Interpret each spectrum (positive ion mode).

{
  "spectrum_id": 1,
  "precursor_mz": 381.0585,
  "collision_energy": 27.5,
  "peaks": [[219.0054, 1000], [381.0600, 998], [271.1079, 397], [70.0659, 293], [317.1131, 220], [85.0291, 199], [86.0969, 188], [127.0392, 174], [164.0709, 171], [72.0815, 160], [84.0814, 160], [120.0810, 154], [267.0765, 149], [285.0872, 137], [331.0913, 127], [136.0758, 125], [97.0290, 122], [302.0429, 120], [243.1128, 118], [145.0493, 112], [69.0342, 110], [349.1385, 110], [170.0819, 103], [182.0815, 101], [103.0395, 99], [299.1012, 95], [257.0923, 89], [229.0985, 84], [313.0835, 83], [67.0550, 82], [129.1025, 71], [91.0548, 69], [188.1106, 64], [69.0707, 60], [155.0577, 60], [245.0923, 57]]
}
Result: Precursor loses C6H10O5 to 219.0054. Low-mass fragments fit 170.0819 C8H12NO3+, 136.0758 C8H10NO+, 129.1025 C6H13N2O+, 127.0392 C6H7O3+, 120.0810 C8H10N+, 103.0395 C4H7O3+, 97.0290 C5H5O2+, 91.0548 C7H7+, 86.0969 C5H12N+, 85.0291 C4H5O2+, 84.0814 C5H10N+, 72.0815 C4H10N+, 69.0342 C4H5O+. Often a marker: 120.0810 (phenylalanine immonium), 86.0969 (leucine or isoleucine immonium), 84.0814 (lysine or pipecolate immonium); isomers are possible.

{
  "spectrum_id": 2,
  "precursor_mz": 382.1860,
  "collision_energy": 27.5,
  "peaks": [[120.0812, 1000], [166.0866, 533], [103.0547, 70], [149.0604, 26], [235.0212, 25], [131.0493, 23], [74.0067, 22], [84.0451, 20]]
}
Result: C19H28NO7+; most likely C19H27NO7 as [M+H]+. No structure assigned. Likely class: Carboxylic acids and derivatives. Estimated probability 0.74.
Assigned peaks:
103.0547 C8H7+
120.0812 C8H10N+
166.0866 C9H12NO2+

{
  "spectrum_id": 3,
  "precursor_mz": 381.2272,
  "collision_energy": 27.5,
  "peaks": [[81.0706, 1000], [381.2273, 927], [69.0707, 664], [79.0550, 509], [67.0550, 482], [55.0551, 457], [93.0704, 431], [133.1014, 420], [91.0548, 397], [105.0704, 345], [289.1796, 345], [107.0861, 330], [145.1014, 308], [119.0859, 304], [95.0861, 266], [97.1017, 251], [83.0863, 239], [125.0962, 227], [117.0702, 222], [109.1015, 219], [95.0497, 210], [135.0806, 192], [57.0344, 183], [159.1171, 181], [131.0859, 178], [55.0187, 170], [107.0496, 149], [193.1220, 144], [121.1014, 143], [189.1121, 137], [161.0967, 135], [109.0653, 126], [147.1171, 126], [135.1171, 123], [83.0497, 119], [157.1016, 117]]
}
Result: Ion formula probably C21H33O6+. Estimated probability 0.78.
Assigned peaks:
55.0187 C3H3O+
55.0551 C4H7+
57.0344 C3H5O+
67.0550 C5H7+
69.0707 C5H9+
79.0550 C6H7+
81.0706 C6H9+
83.0497 C5H7O+
83.0863 C6H11+
91.0548 C7H7+
93.0704 C7H9+
95.0497 C6H7O+
95.0861 C7H11+
97.1017 C7H13+
105.0704 C8H9+
107.0496 C7H7O+
107.0861 C8H11+
109.0653 C7H9O+
109.1015 C8H13+
117.0702 C9H9+
119.0859 C9H11+
121.1014 C9H13+
125.0962 C8H13O+
131.0859 C10H11+
133.1014 C10H13+
135.0806 C9H11O+
135.1171 C10H15+
145.1014 C11H13+
147.1171 C11H15+
157.1016 C12H13+
159.1171 C12H15+
161.0967 C11H13O+
189.1121 C9H17O4+
193.1220 C12H17O2+
289.1796 C18H25O3+ (loss of C3H8O3)
381.2273 C21H33O6+ (precursor)

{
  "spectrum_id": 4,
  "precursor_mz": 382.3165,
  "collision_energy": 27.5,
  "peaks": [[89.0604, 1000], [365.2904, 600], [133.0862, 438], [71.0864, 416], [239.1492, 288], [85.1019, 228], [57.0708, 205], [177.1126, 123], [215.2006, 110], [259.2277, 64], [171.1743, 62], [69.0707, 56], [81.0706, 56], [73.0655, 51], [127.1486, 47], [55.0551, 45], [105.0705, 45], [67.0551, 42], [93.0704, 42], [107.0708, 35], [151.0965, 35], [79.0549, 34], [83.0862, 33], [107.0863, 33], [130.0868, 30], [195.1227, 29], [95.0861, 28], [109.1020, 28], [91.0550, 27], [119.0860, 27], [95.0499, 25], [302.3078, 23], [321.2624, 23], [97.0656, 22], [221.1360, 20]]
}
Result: Tentatively 3,6,9,12,15-Pentaoxatetracosan-1-ol, CCCCCCCCCOCCOCCOCCOCCOCCO or a related isomer (C19H40O6, [M+NH4]+). Likely class: Organooxygen compounds. Estimated probability 0.51.
Ranked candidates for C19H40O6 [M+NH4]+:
3,6,9,12,15-Pentaoxatetracosan-1-ol, CCCCCCCCCOCCOCCOCCOCCOCCO, p=0.31
CC(C)CCCCCCOCCOCCOCCOCCOCCO, p=0.06
CCC(C)CCCCCOCCOCCOCCOCCOCCO, p=0.05
not listed, p=0.58
Assigned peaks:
55.0551 C4H7+
57.0708 C4H9+
67.0551 C5H7+
69.0707 C5H9+
71.0864 C5H11+
73.0655 C4H9O+
81.0706 C6H9+
85.1019 C6H13+
89.0604 C4H9O2+
93.0704 C7H9+
105.0705 C8H9+
127.1486 C9H19+
133.0862 C6H13O3+
171.1743 C11H23O+
177.1126 C8H17O4+
239.1492 C10H23O6+
365.2904 C19H41O6+ (loss of NH3)

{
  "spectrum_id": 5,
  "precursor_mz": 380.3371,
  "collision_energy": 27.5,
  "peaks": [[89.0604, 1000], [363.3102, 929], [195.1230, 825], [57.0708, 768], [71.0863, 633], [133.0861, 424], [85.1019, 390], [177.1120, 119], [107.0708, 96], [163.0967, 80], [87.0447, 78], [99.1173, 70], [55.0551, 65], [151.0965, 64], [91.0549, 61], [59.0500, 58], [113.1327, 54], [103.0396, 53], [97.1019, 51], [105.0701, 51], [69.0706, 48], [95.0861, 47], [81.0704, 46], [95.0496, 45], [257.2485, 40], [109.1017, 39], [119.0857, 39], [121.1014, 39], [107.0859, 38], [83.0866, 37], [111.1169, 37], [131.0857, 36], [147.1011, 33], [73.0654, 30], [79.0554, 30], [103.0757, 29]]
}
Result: [M+NH4]+ of C20H42O5; probably 3,6,9,12-Tetraoxatetracosan-1-ol, CCCCCCCCCCCCOCCOCCOCCOCCO or a near isomer. Likely class: Organooxygen compounds. Estimated probability 0.77.
Ranked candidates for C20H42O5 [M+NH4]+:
3,6,9,12-Tetraoxatetracosan-1-ol, CCCCCCCCCCCCOCCOCCOCCOCCO, p=0.77
2-[2-[2-[2-(5-methylundecoxy)ethoxy]ethoxy]ethoxy]ethanol, CCCCCCC(C)CCCCOCCOCCOCCOCCO, p=0.05
not listed, p=0.18
Assigned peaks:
55.0551 C4H7+
57.0708 C4H9+
59.0500 C3H7O+
69.0706 C5H9+
71.0863 C5H11+
81.0704 C6H9+
85.1019 C6H13+
87.0447 C4H7O2+
91.0549 C7H7+
95.0496 C6H7O+
95.0861 C7H11+
97.1019 C7H13+
99.1173 C7H15+
103.0396 C4H7O3+
105.0701 C8H9+
107.0708 C4H11O3+
113.1327 C8H17+
151.0965 C6H15O4+
163.0967 C7H15O4+
195.1230 C8H19O5+
363.3102 C20H43O5+ (loss of NH3)

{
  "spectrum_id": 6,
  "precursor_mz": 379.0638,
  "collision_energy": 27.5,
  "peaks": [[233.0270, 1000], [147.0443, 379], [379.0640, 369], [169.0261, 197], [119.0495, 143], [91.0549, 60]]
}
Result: [M+Na]+ of C15H16O10; best candidate, uncertain: Coumaroyl + C6H9O8, O=C(C=Cc1ccc(O)cc1)OC(C(=O)O)C(O)C(O)C(O)C(=O)O. Estimated probability 0.67.
Ranked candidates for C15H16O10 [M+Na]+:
Coumaroyl + C6H9O8, O=C(C=Cc1ccc(O)cc1)OC(C(=O)O)C(O)C(O)C(O)C(=O)O, p=0.67
not listed, p=0.33
Assigned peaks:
91.0549 C7H7+
119.0495 C8H7O+
147.0443 C9H7O2+
169.0261 C9H6NaO2+
233.0270 C6H10NaO8+
379.0640 C15H16NaO10+ (precursor)

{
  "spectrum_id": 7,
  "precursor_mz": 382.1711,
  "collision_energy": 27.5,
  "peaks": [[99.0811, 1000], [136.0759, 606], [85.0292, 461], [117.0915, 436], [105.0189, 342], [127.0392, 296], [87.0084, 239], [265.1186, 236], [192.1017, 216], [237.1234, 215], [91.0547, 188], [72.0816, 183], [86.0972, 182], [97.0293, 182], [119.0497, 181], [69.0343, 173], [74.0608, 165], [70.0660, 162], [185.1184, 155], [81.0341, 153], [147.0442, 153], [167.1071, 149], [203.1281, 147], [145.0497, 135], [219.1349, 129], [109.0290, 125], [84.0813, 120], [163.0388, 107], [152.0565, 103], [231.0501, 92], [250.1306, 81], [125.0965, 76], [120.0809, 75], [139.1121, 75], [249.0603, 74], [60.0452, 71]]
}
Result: Ion formula probably C15H28NO10+. Estimated probability 0.69.
Assigned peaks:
69.0343 C4H5O+
81.0341 C5H5O+
85.0292 C4H5O2+
87.0084 C3H3O3+
91.0547 C7H7+
97.0293 C5H5O2+
99.0811 C6H11O+
105.0189 C3H5O4+
109.0290 C6H5O2+
117.0915 C6H13O2+
119.0497 C8H7O+
125.0965 C8H13O+
127.0392 C6H7O3+
139.1121 C9H15O+
145.0497 C6H9O4+
147.0442 C9H7O2+
152.0565 C4H10NO5+
163.0388 C9H7O3+
167.1071 C10H15O2+
185.1184 C10H17O3+
192.1017 C11H14NO2+
203.1281 C10H19O4+
249.0603 C9H13O8+

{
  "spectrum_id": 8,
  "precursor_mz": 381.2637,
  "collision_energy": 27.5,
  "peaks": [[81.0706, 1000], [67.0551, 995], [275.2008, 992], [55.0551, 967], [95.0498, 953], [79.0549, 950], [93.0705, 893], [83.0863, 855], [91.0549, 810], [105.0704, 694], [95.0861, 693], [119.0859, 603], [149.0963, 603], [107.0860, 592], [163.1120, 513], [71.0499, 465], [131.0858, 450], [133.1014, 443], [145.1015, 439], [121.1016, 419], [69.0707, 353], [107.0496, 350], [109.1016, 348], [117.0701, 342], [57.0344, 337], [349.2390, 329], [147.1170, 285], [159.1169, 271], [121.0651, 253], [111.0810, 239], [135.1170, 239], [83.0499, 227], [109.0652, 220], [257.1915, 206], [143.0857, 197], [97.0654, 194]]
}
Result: Precursor loses CH4O to 349.2390. Low-mass fragments fit 163.1120 C11H15O+, 159.1169 C12H15+, 149.0963 C10H13O+, 147.1170 C11H15+, 145.1015 C11H13+, 143.0857 C11H11+, 135.1170 C10H15+, 133.1014 C10H13+, 131.0858 C10H11+, 121.1016 C9H13+, 121.0651 C8H9O+, 119.0859 C9H11+, 117.0701 C9H9+, 111.0810 C7H11O+, 109.1016 C8H13+, 109.0652 C7H9O+, 107.0860 C8H11+, 107.0496 C7H7O+, 105.0704 C8H9+, 97.0654 C6H9O+, 95.0861 C7H11+, 95.0498 C6H7O+, 93.0705 C7H9+, 91.0549 C7H7+, 83.0863 C6H11+, 81.0706 C6H9+, 79.0549 C6H7+. Often a marker: 91.0549 (benzyl or tropylium); isomers are possible.

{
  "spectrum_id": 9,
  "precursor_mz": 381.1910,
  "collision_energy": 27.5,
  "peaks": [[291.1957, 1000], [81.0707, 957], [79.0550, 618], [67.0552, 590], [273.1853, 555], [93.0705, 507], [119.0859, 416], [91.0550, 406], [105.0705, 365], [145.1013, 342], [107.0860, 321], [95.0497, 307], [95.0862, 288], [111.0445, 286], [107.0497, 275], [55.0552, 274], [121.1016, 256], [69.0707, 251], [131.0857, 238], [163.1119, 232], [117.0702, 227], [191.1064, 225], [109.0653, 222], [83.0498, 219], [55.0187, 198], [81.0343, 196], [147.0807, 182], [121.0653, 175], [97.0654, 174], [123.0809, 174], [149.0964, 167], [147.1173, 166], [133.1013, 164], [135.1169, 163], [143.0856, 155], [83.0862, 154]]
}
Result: C20H29O7+; most likely C20H28O7 as [M+H]+. No structure assigned. Estimated probability 0.80.
Assigned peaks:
55.0187 C3H3O+
55.0552 C4H7+
67.0552 C5H7+
69.0707 C5H9+
79.0550 C6H7+
81.0343 C5H5O+
81.0707 C6H9+
83.0498 C5H7O+
83.0862 C6H11+
91.0550 C7H7+
93.0705 C7H9+
95.0497 C6H7O+
95.0862 C7H11+
97.0654 C6H9O+
105.0705 C8H9+
107.0497 C7H7O+
107.0860 C8H11+
109.0653 C7H9O+
111.0445 C6H7O2+
117.0702 C9H9+
119.0859 C9H11+
121.0653 C8H9O+
121.1016 C9H13+
123.0809 C8H11O+
131.0857 C10H11+
133.1013 C10H13+
135.1169 C10H15+
143.0856 C11H11+
145.1013 C11H13+
147.0807 C10H11O+
147.1173 C11H15+
149.0964 C10H13O+
163.1119 C11H15O+
191.1064 C12H15O2+
273.1853 C18H25O2+
291.1957 C18H27O3+ (loss of C2H2O4)

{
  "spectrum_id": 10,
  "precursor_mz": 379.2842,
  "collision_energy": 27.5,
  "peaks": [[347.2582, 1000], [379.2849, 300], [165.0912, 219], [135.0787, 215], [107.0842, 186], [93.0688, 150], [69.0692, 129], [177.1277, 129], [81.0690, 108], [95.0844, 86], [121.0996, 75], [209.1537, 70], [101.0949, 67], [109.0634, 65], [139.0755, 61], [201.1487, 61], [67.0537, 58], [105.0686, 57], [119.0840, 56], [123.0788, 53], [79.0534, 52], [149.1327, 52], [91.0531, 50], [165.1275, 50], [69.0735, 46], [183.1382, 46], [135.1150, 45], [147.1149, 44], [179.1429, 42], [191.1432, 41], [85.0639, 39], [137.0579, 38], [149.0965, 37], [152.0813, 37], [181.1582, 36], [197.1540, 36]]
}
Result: Precursor loses CH4O to 347.2582. Candidate ion formulas, none certain: C23H39O4+ (41% of fragment height). Under C23H39O4+: peaks explained: 347.2582 C22H35O3+, 209.1537 C13H21O2+, 201.1487 C11H21O3+, 191.1432 C13H19O+, 183.1382 C11H19O2+, 179.1429 C12H19O+, 177.1277 C12H17O+, 165.1275 C11H17O+, 165.0912 C10H13O2+, 149.1327 C11H17+, 139.0755 C8H11O2+, 69.0692 C5H9+, 67.0537 C5H7+.

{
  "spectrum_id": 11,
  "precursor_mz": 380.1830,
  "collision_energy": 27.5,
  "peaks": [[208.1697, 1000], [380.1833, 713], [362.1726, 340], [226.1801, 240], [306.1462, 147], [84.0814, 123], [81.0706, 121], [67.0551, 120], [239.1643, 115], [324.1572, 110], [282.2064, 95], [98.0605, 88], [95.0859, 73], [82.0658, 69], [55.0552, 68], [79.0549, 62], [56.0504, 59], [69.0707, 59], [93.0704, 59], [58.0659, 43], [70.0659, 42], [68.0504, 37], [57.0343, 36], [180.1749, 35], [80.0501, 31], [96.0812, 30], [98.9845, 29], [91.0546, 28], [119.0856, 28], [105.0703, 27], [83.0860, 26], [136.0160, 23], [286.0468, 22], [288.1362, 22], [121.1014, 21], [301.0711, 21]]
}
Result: Precursor loses H2O to 362.1726, C2H8NO4P to 239.1643. Low-mass fragments fit 98.0605 C5H8NO+, 95.0859 C7H11+, 93.0704 C7H9+, 84.0814 C5H10N+, 82.0658 C5H8N+, 81.0706 C6H9+, 79.0549 C6H7+. Candidate ion formulas, none certain: C16H31NO7P+ (78% of fragment height); C21H27NNaO4+ (74% of fragment height).

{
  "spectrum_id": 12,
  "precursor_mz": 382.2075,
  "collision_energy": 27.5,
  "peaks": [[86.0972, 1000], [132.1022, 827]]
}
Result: Low-mass fragments fit 132.1022 C6H14NO2+, 86.0972 C5H12N+. Often a marker: 86.0972 (leucine or isoleucine immonium); isomers are possible. Candidate ion formulas, none certain: C16H32NO9+ (78% of fragment height).

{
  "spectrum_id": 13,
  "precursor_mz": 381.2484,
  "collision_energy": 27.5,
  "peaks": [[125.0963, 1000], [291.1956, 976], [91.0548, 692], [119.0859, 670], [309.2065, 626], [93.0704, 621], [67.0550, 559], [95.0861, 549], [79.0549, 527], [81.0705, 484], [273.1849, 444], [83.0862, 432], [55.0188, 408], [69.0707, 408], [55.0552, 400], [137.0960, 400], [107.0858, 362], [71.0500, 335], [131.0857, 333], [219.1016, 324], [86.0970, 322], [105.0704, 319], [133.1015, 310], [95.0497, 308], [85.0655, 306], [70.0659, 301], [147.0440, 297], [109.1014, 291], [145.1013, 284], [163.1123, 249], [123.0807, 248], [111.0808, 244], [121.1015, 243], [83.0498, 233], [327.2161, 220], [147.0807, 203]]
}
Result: Low-mass fragments fit 163.1123 C11H15O+, 145.1013 C11H13+, 137.0960 C9H13O+, 133.1015 C10H13+, 131.0857 C10H11+, 125.0963 C8H13O+, 123.0807 C8H11O+, 121.1015 C9H13+, 119.0859 C9H11+, 111.0808 C7H11O+, 109.1014 C8H13+, 107.0858 C8H11+, 105.0704 C8H9+, 95.0861 C7H11+, 95.0497 C6H7O+, 93.0704 C7H9+, 91.0548 C7H7+, 86.0970 C5H12N+, 85.0655 C5H9O+, 83.0862 C6H11+, 83.0498 C5H7O+, 81.0705 C6H9+, 79.0549 C6H7+. Often a marker: 91.0548 (benzyl or tropylium), 86.0970 (leucine or isoleucine immonium); isomers are possible.

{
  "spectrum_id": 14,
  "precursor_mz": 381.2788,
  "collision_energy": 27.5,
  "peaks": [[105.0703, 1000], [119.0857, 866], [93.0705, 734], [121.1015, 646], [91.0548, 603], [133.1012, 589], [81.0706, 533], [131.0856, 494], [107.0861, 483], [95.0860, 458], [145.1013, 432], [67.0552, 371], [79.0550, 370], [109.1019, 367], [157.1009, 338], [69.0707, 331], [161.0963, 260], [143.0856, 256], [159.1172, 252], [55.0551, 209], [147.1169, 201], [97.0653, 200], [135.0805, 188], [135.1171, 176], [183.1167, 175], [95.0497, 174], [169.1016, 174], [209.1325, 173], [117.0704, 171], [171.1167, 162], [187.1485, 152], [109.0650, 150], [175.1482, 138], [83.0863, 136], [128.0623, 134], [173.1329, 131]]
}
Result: Ion formula probably C26H37O2+. Estimated probability 0.81.
Assigned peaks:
55.0551 C4H7+
67.0552 C5H7+
69.0707 C5H9+
79.0550 C6H7+
81.0706 C6H9+
83.0863 C6H11+
91.0548 C7H7+
93.0705 C7H9+
95.0497 C6H7O+
95.0860 C7H11+
97.0653 C6H9O+
105.0703 C8H9+
107.0861 C8H11+
109.0650 C7H9O+
109.1019 C8H13+
117.0704 C9H9+
119.0857 C9H11+
121.1015 C9H13+
128.0623 C10H8+•
131.0856 C10H11+
133.1012 C10H13+
135.0805 C9H11O+
135.1171 C10H15+
143.0856 C11H11+
145.1013 C11H13+
147.1169 C11H15+
157.1009 C12H13+
159.1172 C12H15+
161.0963 C11H13O+
169.1016 C13H13+
171.1167 C13H15+
173.1329 C13H17+
175.1482 C13H19+
183.1167 C14H15+
187.1485 C14H19+
209.1325 C16H17+

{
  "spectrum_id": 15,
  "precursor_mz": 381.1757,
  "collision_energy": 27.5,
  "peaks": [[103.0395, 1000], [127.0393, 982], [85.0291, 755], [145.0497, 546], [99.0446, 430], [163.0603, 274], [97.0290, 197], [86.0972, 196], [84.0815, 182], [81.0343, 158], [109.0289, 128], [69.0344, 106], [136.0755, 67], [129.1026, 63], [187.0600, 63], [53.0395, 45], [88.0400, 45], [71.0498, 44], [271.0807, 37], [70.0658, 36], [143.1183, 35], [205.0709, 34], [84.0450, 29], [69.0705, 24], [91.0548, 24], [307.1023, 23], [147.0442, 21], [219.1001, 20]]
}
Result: Low-mass fragments fit 163.0603 C6H11O5+, 145.0497 C6H9O4+, 136.0755 C8H10NO+, 129.1026 C6H13N2O+, 127.0393 C6H7O3+, 109.0289 C6H5O2+, 103.0395 C4H7O3+, 99.0446 C5H7O2+, 97.0290 C5H5O2+, 86.0972 C5H12N+, 85.0291 C4H5O2+, 84.0815 C5H10N+. Often a marker: 163.0603 (hexose oxonium), 86.0972 (leucine or isoleucine immonium), 84.0815 (lysine or pipecolate immonium); isomers are possible.

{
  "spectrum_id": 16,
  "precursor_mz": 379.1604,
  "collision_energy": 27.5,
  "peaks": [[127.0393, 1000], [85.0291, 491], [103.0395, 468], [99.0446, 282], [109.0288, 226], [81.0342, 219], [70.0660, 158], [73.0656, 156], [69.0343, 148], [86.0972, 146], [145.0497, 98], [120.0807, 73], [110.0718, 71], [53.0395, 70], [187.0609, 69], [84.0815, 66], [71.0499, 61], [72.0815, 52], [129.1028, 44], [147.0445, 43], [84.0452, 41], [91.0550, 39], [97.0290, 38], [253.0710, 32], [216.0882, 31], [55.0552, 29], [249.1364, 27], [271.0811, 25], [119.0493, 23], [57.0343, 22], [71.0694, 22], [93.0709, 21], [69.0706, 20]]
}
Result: Low-mass fragments fit 145.0497 C6H9O4+, 127.0393 C6H7O3+, 120.0807 C8H10N+, 110.0718 C5H8N3+, 109.0288 C6H5O2+, 103.0395 C4H7O3+, 99.0446 C5H7O2+, 85.0291 C4H5O2+, 84.0815 C5H10N+, 81.0342 C5H5O+.

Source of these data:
Species named by the depositors: Begonia cucullata
Instrument: Q Exactive
Dataset: Reference metabolome of Begonia cucullata, several tissues, redundant spectra removed
